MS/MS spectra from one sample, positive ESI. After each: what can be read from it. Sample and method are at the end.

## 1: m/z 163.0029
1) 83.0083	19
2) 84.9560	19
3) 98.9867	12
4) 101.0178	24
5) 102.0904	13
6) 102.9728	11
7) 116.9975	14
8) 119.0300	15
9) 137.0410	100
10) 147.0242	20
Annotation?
Losses from the precursor: CH2O2 to 116.9975, CH2O2 + H2O to 98.9867, C6H6 to 84.9560. No formula scored well. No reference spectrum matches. RT 0.3 min.

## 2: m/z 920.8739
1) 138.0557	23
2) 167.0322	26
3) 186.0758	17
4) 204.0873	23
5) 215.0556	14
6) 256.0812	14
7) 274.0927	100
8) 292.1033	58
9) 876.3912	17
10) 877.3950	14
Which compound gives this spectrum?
Low-mass fragments fit 138.0557 C7H8NO2+. No formula scored well. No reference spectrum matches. RT 1.0 min.

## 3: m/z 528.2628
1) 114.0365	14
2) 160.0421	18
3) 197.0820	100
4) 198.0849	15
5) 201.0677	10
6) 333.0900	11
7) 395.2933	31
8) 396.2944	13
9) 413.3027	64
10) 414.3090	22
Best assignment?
No formula scored well. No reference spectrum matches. RT 2.6 min.

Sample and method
Species: Mus musculus
MS platform: impact
Sample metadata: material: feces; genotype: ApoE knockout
Dataset: ApoE-Knockout Mice Hypoxia Antibiotics
Accession: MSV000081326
